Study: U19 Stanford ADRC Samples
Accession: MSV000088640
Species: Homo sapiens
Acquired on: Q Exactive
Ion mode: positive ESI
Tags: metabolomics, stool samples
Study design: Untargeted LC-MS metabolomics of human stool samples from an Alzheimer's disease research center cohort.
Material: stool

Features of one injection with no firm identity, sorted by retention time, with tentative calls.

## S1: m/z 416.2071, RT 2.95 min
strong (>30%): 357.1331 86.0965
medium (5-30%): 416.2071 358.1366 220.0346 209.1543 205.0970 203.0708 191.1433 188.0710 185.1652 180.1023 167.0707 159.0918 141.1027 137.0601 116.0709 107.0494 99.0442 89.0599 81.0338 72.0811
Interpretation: Mass differences fit C3H9N to 357.1331. Small ions: 159.0918 C10H11N2+, 141.1027 C7H13N2O+, 116.0709 C5H10NO2+, 107.0494 C7H7O+, 99.0442 C5H7O2+, 89.0599 C4H9O2+, 86.0965 C5H12N+, 81.0338 C5H5O+, 72.0811 C4H10N+. Commonly read as 86.0965 (leucine or isoleucine immonium), though other structures fit.

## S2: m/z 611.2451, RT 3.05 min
strong (>30%): 146.0603 [C9H8NO+]
medium (5-30%): 208.0608 [C10H10NO4+] 207.1019 [C12H15O3+] 190.0502 [C10H8NO3+] 165.0912 [C10H13O2+] 161.0962 [C11H13O+] 147.0636 137.0964 [C9H13O+]
weak (<5%): 387.1651 225.1122 208.1055 191.0539 189.0914 [C12H13O2+] 166.0949 163.1119 162.0995 143.0858 133.1014 109.1014 99.0442 86.0965
Interpretation: C28H39N2O13+; most likely C28H35NO13 as [M+NH4]+. No structure assigned. Estimated probability 0.84.
Structure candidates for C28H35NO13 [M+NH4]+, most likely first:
CC(=CC=CCC(C)C(O)CC(=O)O)C(=O)OCC1OC(OC2(C(=O)O)CC(=O)Nc3ccccc32)C(O)C(O)C1O, p=0.41
other, p=0.59

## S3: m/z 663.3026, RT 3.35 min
strong (>30%): 337.1185 [C19H17N2O4+] 325.1186 [C18H17N2O4+] 204.0659 [C11H10NO3+] 166.0865 [C9H12NO2+]
medium (5-30%): 466.1983 [C25H28N3O6+ loss of C10H15NO3] 417.2010 [C22H29N2O6+] 385.1388 [C20H21N2O6+] 326.1210 307.1646 [C16H23N2O4+] 297.1231 [C17H17N2O3+] 285.1245 [C16H17N2O3+] 273.1235 [C15H17N2O3+] 190.0501 [C10H8NO3+] 180.1021 [C10H14NO2+] 150.0914 [C9H12NO+] 138.0918 [C8H12NO+] 136.0761 [C8H10NO+] 133.0862 124.0759 [C7H10NO+] 91.8927 91.8898 86.0964 [C5H12N+]
Interpretation: C35H43N4O9+; most likely C35H42N4O9 as [M+H]+. No structure assigned. Estimated probability 0.71.
Structure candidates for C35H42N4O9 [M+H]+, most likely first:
COC(=O)C1C(=O)c2c([nH]c(Cc3[nH]c(C=O)c(C)c3CCO)c2C)C1c1[nH]c(CC2NC(=O)C(CCO)=C2C)c(C)c1CCC(=O)O (in silico), p=0.13
CC(=O)CCc1c(C2c3[nH]c(Cc4[nH]c(C=O)c(C)c4CCO)c(C)c3C(=O)C2C(=O)O)[nH]c(CC2NC(=O)C(C(O)CO)=C2C)c1C, p=0.03
other, p=0.84

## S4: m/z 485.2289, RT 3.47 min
strong (>30%): 360.1443 [C19H22NO6+ loss of C7H11NO] 166.0865 [C9H12NO2+]
medium (5-30%): 361.1482 342.1336 [C19H20NO5+ loss of C7H13NO2] 324.1222 [C19H18NO4+ loss of C7H15NO3] 291.1711 [C16H23N2O3+ loss of C10H10O4] 183.1023 [C10H15O3+] 180.1020 [C10H14NO2+] 161.0965 [C11H13O+] 147.1172 [C11H15+] 133.1016 [C10H13+] 123.0807 [C8H11O+] 119.0859 [C9H11+] 109.0648 [C7H9O+] 99.0443 [C5H7O2+] 95.0856 [C7H11+] 95.0494 [C6H7O+] 93.0701 [C7H9+] 86.0966 [C5H12N+] 81.0701 [C6H9+] 70.0655 [C4H8N+] 55.0548 [C4H7+]
Interpretation: Tentative composition C26H33N2O7+. This ion alone may not settle the call. Estimated probability 0.69.

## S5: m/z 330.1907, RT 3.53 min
strong (>30%): 204.1021 169.0862 [C9H13O3+ loss of C7H15NO3] 149.0599 [C9H9O2+ loss of C7H19NO4]
medium (5-30%): 313.1650 [C16H25O6+ loss of NH3] 295.1905 277.1800 209.1174 [C12H17O3+ loss of C4H11NO3] 206.1179 205.1058 186.0917 144.1383 143.0706 [C7H11O3+ loss of C9H17NO3] 141.0913 [C8H13O2+ loss of C8H15NO4] 139.0757 [C8H11O2+ loss of C8H17NO4] 138.0917 127.1120 [C8H15O+] 125.0964 [C8H13O+] 123.0807 [C8H11O+] 109.1015 [C8H13+] 107.0856 [C8H11+] 95.0855 [C7H11+] 81.0700 [C6H9+]
Interpretation: C16H28NO6+; most likely C16H24O6 as [M+NH4]+. No structure assigned. This scan alone may not settle the call. Estimated probability 0.82.

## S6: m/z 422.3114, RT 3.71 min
strong (>30%): 269.1747 229.1435 [C12H21O4+ loss of C9H23NO3] 227.1279 [C12H19O4+ loss of C9H25NO3] 109.1014 [C8H13+]
medium (5-30%): 387.2007 300.1834 277.2164 [C18H29O2+ loss of C3H15NO5] 245.1384 230.1468 217.1077 [C10H17O5+] 199.0967 [C10H15O4+] 189.1124 [C9H17O4+] 173.1174 [C9H17O3+] 159.1169 [C12H15+] 143.0704 [C7H11O3+] 125.0962 [C8H13O+] 107.0858 [C8H11+] 97.1014 [C7H13+] 93.0699 [C7H9+] 83.0855 [C6H11+] 81.0700 [C6H9+] 67.0546 [C5H7+]
Interpretation: A weak lead: MG 18:1;O3, C21H40O7, [M+NH4]+. Estimated probability 0.51.

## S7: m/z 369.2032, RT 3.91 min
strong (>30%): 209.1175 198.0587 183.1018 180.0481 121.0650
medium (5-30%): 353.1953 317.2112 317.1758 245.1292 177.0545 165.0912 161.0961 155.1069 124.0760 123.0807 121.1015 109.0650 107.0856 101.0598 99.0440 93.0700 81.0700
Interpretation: Small ions: 155.1069 C9H15O2+, 124.0760 C7H10NO+, 123.0807 C8H11O+, 121.1015 C9H13+, 121.0650 C8H9O+, 109.0650 C7H9O+, 107.0856 C8H11+, 93.0700 C7H9+, 81.0700 C6H9+.

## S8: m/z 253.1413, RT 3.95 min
strong (>30%): 253.1413 [precursor]
medium (5-30%): 237.1483 235.1701 235.1326 198.0812 159.1170 [C12H15+ loss of H7NaO4] 140.1436 123.0807 [C8H11O+ loss of C4H11NaO3] 121.1013 [C9H13+ loss of C3H9NaO4] 119.0858 [C9H11+ loss of C3H11NaO4] 109.1014 [C8H13+ loss of C4H9NaO4] 109.0649 [C7H9O+ loss of C5H13NaO3] 107.0856 [C8H11+ loss of C4H11NaO4] 107.0493 [C7H7O+ loss of C5H15NaO3] 99.0805 [C6H11O+ loss of C6H11NaO3] 99.0442 [C5H7O2+ loss of C7H15NaO2] 95.0855 [C7H11+ loss of C5H11NaO4] 93.0699 [C7H9+ loss of C5H13NaO4] 87.0442 [C4H7O2+ loss of C8H15NaO2] 83.0858 [C6H11+ loss of C6H11NaO4] 81.0701 [C6H9+ loss of C6H13NaO4] 59.0496 [C3H7O+ loss of C9H15NaO3]
Interpretation: Tentative composition C12H22NaO4+. This ion alone may not settle the call. Estimated probability 0.68.

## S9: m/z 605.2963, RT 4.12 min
strong (>30%): 289.1547 [C16H21N2O3+] 166.0864 [C9H12NO2+]
medium (5-30%): 291.1704 [C16H23N2O3+] 290.1583 273.1591 [C16H21N2O2+] 273.1240 [C15H17N2O3+] 271.1443 [C16H19N2O2+] 229.1339 [C14H17N2O+] 177.1276 [C12H17O+] 167.0897 148.0759 [C9H10NO+]
weak (<5%): 535.7149 444.8912 318.7097 301.1555 246.2524 168.1019 165.0186 138.0919 95.0491 91.8904 87.0442
Interpretation: C33H41N4O7+; most likely C33H40N4O7 as [M+H]+. No structure assigned. Class: Tetrapyrroles and derivatives. Estimated probability 0.72.

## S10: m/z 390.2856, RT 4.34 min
strong (>30%): 149.0236 [C8H5O3+]
medium (5-30%): 295.2270 [C18H31O3+ loss of C2H9NO3] 277.2163 [C18H29O2+ loss of C2H11NO4] 167.0341 [C8H7O4+] 123.0442 [C7H7O2+] 113.0599 [C6H9O2+] 71.0858 [C5H11+] 57.0704 [C4H9+]
weak (<5%): 296.2307 278.2201 189.1126 177.1277 171.1017 151.1121 150.0269 133.1016 125.0964 [C8H13O+] 118.0864 109.1014 [C8H13+] 97.1013 93.0700 81.0701 [C6H9+]
Interpretation: Tentative composition C20H40NO6+. This ion alone may not settle the call. Estimated probability 0.81.

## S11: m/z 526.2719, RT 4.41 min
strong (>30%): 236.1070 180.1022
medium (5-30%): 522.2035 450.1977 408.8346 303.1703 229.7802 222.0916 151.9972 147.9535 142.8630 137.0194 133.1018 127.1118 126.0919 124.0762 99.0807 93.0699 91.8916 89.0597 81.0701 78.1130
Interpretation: Small ions: 133.1018 C10H13+, 126.0919 C7H12NO+, 124.0762 C7H10NO+, 99.0807 C6H11O+, 93.0699 C7H9+, 89.0597 C4H9O2+, 81.0701 C6H9+.

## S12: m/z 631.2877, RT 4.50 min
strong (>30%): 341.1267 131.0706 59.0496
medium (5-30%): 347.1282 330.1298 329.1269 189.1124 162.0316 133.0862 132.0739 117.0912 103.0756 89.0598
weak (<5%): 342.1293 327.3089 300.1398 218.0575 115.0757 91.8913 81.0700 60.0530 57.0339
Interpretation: Small ions: 133.0862 C6H13O3+, 131.0706 C6H11O3+, 117.0912 C6H13O2+, 103.0756 C5H11O2+, 89.0598 C4H9O2+, 59.0496 C3H7O+. Tentative formulas, best first: C32H43N2O11+, score 0.09.

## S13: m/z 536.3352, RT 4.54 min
strong (>30%): 184.0737 [C5H15NO4P+] 104.1071 [C5H14NO+]
medium (5-30%): 402.3431 384.3349 105.1105 86.0965 [C5H12N+] 60.0812 [C3H10N+]
weak (<5%): 536.3309 [precursor] 428.1113 305.3494 216.2643 185.0777 125.0004 107.0857 97.0650 [C6H9O+] 95.0855 81.0700 [C6H9+] 71.0732 65.9017 55.9886
Interpretation: A weak lead: LPC 18:2;O, C26H50NO8P, [M+H]+. Estimated probability 0.93.

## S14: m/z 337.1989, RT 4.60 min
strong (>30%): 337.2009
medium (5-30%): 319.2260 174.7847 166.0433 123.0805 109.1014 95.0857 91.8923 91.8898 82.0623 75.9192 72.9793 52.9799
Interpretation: Composition C17H30NaO5+; not identified further. This ion alone may not settle the call.

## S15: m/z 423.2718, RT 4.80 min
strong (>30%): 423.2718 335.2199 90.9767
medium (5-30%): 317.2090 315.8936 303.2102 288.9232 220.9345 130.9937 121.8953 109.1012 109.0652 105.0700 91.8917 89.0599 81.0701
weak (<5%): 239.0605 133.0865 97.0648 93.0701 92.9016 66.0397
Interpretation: Small ions: 133.0865 C6H13O3+, 109.1012 C8H13+, 109.0652 C7H9O+, 105.0700 C8H9+, 93.0701 C7H9+, 89.0599 C4H9O2+, 81.0701 C6H9+. Commonly read as 89.0599 (polyethylene glycol unit), though other structures fit.

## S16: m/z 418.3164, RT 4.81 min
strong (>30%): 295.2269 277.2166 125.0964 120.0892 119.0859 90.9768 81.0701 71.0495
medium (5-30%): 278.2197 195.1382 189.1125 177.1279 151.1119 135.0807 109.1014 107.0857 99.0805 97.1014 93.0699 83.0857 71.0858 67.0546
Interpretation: Small ions: 151.1119 C10H15O+, 135.0807 C9H11O+, 125.0964 C8H13O+, 119.0859 C9H11+, 109.1014 C8H13+, 107.0857 C8H11+, 97.1014 C7H13+, 93.0699 C7H9+, 83.0857 C6H11+, 81.0701 C6H9+, 71.0858 C5H11+, 71.0495 C4H7O+, 67.0546 C5H7+.

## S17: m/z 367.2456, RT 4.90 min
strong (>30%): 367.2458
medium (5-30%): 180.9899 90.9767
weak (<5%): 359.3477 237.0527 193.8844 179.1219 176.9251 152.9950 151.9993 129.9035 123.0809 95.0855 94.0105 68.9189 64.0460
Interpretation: Small ions: 123.0809 C8H11O+, 95.0855 C7H11+.

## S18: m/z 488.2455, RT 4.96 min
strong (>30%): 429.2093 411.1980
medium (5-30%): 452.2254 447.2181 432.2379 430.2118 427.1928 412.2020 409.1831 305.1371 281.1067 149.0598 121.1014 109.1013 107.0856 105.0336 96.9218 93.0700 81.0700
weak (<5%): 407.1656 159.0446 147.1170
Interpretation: Small ions: 121.1014 C9H13+, 109.1013 C8H13+, 107.0856 C8H11+, 93.0700 C7H9+, 81.0700 C6H9+.

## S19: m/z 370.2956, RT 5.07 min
strong (>30%): 353.2686 [C21H37O4+ loss of NH3] 261.2214 [C18H29O+ loss of C3H11NO3] 243.2108 [C18H27+ loss of C3H13NO4] 95.0856 [C7H11+] 81.0701 [C6H9+]
medium (5-30%): 262.2250 244.2147 187.1483 [C14H19+ loss of C7H21NO4] 173.1328 [C13H17+ loss of C8H23NO4] 163.1480 [C12H19+] 161.1324 [C12H17+] 159.1171 [C12H15+] 149.1327 [C11H17+] 147.1172 [C11H15+] 135.1171 [C10H15+] 123.1170 [C9H15+] 121.1014 [C9H13+] 109.1014 [C8H13+] 107.0857 [C8H11+] 93.0699 [C7H9+] 79.0544 [C6H7+] 67.0546 [C5H7+]
Interpretation: C21H40NO4+; most likely C21H36O4 as [M+NH4]+. No structure assigned. Estimated probability 0.97.

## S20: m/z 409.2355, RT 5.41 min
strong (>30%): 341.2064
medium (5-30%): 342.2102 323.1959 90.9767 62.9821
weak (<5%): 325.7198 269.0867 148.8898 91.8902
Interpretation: Tentative composition C21H38KO5+. This ion alone may not settle the call.

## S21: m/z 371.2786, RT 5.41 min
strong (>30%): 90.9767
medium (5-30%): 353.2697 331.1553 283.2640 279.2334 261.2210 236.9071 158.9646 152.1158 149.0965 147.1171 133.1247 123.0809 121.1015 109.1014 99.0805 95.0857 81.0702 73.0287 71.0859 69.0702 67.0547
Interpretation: Small ions: 149.0965 C10H13O+, 147.1171 C11H15+, 123.0809 C8H11O+, 121.1015 C9H13+, 109.1014 C8H13+, 95.0857 C7H11+, 81.0702 C6H9+, 73.0287 C3H5O2+, 71.0859 C5H11+, 69.0702 C5H9+, 67.0547 C5H7+.

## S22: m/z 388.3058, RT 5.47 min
strong (>30%): 353.2684 [C21H37O4+ loss of H2O + NH3] 279.2319 [C18H31O2+ loss of C3H11NO3] 261.2211 [C18H29O+ loss of C3H13NO4] 243.2110 [C18H27+ loss of C3H15NO5] 229.1434 [C12H21O4+ loss of C9H21NO] 163.1481 [C12H19+] 161.1322 [C12H17+] 147.1171 [C11H15+] 135.1170 [C10H15+] 121.1013 [C9H13+] 109.1013 [C8H13+] 99.0805 [C6H11O+] 95.0855 [C7H11+] 93.0700 [C7H9+] 81.0700 [C6H9+] 71.0858 [C5H11+] 67.0546 [C5H7+]
medium (5-30%): 173.1174 [C9H17O3+] 165.1278 [C11H17O+] 149.1327 [C11H17+] 145.1013 [C11H13+] 107.0856 [C8H11+]
Interpretation: C21H42NO5+; most likely C21H38O5 as [M+NH4]+. No structure assigned. Estimated probability 0.97.
